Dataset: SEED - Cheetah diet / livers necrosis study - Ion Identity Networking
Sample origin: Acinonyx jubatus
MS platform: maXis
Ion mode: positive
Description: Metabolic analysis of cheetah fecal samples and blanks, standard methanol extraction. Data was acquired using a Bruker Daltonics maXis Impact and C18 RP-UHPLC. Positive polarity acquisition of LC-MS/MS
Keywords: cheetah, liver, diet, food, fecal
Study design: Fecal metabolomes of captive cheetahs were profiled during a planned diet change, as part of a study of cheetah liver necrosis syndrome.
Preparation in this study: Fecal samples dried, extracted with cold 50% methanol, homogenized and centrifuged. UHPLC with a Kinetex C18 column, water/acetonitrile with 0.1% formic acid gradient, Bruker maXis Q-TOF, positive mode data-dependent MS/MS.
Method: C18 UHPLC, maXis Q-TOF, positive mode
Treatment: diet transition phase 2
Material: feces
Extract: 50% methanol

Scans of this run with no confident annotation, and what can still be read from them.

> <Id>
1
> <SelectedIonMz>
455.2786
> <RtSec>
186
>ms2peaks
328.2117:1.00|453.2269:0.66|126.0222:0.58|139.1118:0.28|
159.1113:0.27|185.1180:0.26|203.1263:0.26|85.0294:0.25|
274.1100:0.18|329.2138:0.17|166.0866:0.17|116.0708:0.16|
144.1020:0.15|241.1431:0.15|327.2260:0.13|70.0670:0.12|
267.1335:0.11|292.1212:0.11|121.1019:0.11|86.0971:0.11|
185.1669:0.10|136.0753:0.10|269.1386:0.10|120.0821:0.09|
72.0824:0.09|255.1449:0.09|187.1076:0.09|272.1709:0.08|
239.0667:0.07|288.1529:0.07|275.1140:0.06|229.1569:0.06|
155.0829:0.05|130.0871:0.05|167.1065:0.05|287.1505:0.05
Fragments with one fitting formula: 144.1020 C7H14NO2+, 139.1118 C9H15O+, 130.0871 C6H12NO2+, 121.1019 C9H13+, 116.0708 C5H10NO2+, 86.0971 C5H12N+. No formula scored well. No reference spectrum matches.

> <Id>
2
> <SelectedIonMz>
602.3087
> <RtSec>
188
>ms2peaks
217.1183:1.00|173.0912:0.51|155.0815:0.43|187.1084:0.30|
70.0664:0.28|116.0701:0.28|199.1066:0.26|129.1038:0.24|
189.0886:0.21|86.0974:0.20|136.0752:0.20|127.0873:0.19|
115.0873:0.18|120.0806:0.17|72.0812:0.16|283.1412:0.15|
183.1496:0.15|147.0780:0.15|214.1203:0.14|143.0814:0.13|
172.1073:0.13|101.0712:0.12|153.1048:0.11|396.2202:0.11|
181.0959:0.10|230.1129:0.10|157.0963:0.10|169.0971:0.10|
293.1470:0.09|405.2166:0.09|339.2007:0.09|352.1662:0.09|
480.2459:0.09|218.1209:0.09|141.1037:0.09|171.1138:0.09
Fragments with one fitting formula: 155.0815 C7H11N2O2+, 143.0814 C6H11N2O2+, 127.0873 C6H11N2O+, 120.0806 C8H10N+, 115.0873 C5H11N2O+, 101.0712 C4H9N2O+, 72.0812 C4H10N+. Commonly read as 120.0806 (phenylalanine immonium), though other structures fit. No formula scored well. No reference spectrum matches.

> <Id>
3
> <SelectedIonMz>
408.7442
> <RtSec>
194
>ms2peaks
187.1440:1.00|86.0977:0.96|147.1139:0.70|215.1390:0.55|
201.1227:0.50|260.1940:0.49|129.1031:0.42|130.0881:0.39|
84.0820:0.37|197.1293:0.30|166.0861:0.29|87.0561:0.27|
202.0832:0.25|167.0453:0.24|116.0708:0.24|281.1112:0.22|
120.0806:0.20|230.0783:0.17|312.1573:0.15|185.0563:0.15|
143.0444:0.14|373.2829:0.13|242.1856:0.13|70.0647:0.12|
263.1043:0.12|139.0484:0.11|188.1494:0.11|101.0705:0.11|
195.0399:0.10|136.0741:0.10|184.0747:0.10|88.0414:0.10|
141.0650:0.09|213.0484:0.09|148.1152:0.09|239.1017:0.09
Fragments with one fitting formula: 129.1031 C6H13N2O+, 120.0806 C8H10N+, 116.0708 C5H10NO2+, 101.0705 C4H9N2O+, 87.0561 C3H7N2O+, 70.0647 C4H8N+. Commonly read as 120.0806 (phenylalanine immonium), though other structures fit. No formula scored well. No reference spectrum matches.

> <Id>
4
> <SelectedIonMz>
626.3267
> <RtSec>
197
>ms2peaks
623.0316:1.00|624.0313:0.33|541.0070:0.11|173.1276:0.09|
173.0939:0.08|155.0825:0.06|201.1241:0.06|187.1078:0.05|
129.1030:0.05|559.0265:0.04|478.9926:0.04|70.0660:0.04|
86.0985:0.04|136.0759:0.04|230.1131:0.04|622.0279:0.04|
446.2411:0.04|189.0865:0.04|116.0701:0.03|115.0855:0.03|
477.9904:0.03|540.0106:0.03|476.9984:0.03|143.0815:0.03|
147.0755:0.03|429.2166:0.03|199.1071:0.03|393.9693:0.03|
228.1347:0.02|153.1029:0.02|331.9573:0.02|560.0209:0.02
Tentative composition C31H44N7O7+. Some main peaks are unassigned, so the spectrum may be mixed.

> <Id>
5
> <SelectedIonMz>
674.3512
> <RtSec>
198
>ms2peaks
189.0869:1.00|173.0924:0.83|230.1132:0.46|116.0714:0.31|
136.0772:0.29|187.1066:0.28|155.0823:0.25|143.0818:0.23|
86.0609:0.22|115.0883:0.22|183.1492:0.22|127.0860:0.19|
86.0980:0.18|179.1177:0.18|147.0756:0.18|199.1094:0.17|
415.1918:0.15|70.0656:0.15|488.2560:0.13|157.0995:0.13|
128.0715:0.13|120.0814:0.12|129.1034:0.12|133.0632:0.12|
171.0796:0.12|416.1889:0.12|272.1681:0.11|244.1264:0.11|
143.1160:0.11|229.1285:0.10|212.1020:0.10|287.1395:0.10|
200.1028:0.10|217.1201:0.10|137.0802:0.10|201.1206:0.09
Fragments with one fitting formula: 173.0924 C7H13N2O3+, 155.0823 C7H11N2O2+, 143.0818 C6H11N2O2+, 120.0814 C8H10N+, 116.0714 C5H10NO2+, 70.0656 C4H8N+. Commonly read as 70.0656 (proline immonium), though other structures fit. No formula scored well. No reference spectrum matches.

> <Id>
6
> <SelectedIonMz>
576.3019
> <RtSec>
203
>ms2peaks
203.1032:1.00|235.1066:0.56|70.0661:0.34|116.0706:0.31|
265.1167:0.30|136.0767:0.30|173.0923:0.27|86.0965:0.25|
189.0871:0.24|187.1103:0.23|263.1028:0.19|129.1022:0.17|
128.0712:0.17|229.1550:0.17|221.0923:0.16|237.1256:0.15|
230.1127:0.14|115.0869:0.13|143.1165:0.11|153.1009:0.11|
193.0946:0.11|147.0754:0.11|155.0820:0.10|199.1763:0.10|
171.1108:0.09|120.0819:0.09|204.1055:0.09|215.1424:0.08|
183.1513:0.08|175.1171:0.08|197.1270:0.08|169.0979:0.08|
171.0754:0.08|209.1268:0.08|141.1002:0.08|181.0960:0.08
Fragments with one fitting formula: 173.0923 C7H13N2O3+, 169.0979 C8H13N2O2+, 155.0820 C7H11N2O2+, 129.1022 C6H13N2O+, 128.0712 C6H10NO2+, 116.0706 C5H10NO2+, 115.0869 C5H11N2O+, 86.0965 C5H12N+. Commonly read as 86.0965 (leucine or isoleucine immonium), though other structures fit. No formula scored well. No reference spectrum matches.

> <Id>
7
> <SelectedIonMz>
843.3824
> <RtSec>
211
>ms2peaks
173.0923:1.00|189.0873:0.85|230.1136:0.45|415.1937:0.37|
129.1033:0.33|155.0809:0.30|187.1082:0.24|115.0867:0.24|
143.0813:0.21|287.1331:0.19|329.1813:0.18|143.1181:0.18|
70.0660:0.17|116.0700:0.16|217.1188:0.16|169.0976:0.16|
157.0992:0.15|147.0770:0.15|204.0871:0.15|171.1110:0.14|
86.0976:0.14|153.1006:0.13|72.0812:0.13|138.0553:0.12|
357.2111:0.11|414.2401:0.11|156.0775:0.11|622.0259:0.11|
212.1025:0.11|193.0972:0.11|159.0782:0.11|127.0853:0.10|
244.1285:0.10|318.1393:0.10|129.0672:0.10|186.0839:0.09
Fragments with one fitting formula: 173.0923 C7H13N2O3+, 169.0976 C8H13N2O2+, 147.0770 C5H11N2O3+, 143.1181 C7H15N2O+, 143.0813 C6H11N2O2+, 138.0553 C7H8NO2+, 115.0867 C5H11N2O+, 72.0812 C4H10N+. No formula scored well. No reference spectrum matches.

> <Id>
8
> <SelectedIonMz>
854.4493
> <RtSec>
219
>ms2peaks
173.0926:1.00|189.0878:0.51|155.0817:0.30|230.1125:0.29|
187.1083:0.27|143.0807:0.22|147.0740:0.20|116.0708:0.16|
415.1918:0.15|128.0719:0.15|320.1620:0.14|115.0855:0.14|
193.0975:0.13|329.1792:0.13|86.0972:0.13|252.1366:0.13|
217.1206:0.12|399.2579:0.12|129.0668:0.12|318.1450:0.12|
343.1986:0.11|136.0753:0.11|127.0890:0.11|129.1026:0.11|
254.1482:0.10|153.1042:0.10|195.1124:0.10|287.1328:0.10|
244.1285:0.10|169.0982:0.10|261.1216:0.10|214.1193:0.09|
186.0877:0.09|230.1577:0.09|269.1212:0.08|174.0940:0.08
Fragments with one fitting formula: 173.0926 C7H13N2O3+, 155.0817 C7H11N2O2+, 129.1026 C6H13N2O+, 116.0708 C5H10NO2+, 86.0972 C5H12N+. No formula scored well. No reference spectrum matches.

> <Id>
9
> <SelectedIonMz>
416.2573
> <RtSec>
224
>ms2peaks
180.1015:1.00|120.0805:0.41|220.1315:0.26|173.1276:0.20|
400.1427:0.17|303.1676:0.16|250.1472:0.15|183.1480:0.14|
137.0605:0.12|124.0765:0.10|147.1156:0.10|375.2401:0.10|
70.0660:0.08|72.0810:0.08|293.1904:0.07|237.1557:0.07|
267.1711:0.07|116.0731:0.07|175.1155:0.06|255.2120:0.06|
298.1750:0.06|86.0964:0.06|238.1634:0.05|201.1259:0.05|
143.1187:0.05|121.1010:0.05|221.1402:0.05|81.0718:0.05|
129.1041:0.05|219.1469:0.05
Fragments with one fitting formula: 143.1187 C7H15N2O+, 137.0605 C8H9O2+, 124.0765 C7H10NO+, 120.0805 C8H10N+, 86.0964 C5H12N+, 72.0810 C4H10N+. Commonly read as 120.0805 (phenylalanine immonium), though other structures fit. No formula scored well. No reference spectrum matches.

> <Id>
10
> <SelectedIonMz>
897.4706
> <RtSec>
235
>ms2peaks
637.3187:1.00|173.0905:0.49|897.4647:0.42 [C44H65N8O12+ (precursor)]|353.1814:0.38|
638.3243:0.34|189.0866:0.30 [C7H13N2O4+]|215.1376:0.29|254.1151:0.28 [C12H12N7+]|
371.1923:0.27|613.3291:0.26|272.1277:0.22 [C16H18NO3+]|631.3455:0.21|
343.1983:0.21|454.2329:0.21|472.2437:0.20|187.1088:0.19 [C8H15N2O3+]|
230.1122:0.16 [C7H14N6O3+•]|147.0748:0.16|614.3315:0.16|70.0647:0.16 [C4H8N+]|
185.0919:0.15 [C8H13N2O3+]|229.1560:0.15 [C11H21N2O3+]|514.2656:0.13|632.3515:0.13 [C28H50N5O11+]|
315.2094:0.13 [C8H27N8O5+]|415.1939:0.13|329.1845:0.12 [C15H21N8O+]|217.1179:0.12 [C9H17N2O4+]|
214.1195:0.11 [C9H16N3O3+]|732.3929:0.11 [C35H54N7O10+ (loss of C9H11NO2)]|226.1195:0.10 [C10H16N3O3+]|348.1965:0.10 [C23H26NO2+]|
585.3344:0.10|129.1023:0.09 [C6H13N2O+]|372.2049:0.09|233.1638:0.08
Tentative composition C44H65N8O12+. Confidence 0.69.

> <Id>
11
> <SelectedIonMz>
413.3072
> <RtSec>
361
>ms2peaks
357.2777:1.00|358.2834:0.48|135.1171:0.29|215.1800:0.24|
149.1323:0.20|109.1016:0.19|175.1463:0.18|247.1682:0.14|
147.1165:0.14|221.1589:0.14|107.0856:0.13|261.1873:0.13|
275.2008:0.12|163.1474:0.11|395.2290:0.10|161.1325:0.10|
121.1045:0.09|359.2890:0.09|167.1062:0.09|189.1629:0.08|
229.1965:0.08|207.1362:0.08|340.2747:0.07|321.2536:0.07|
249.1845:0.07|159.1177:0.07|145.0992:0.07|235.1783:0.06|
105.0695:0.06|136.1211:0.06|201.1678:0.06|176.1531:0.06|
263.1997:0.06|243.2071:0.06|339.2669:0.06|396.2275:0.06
Fragments with one fitting formula: 161.1325 C12H17+, 159.1177 C12H15+, 149.1323 C11H17+, 147.1165 C11H15+, 135.1171 C10H15+, 109.1016 C8H13+, 107.0856 C8H11+, 105.0695 C8H9+. No formula scored well. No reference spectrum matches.
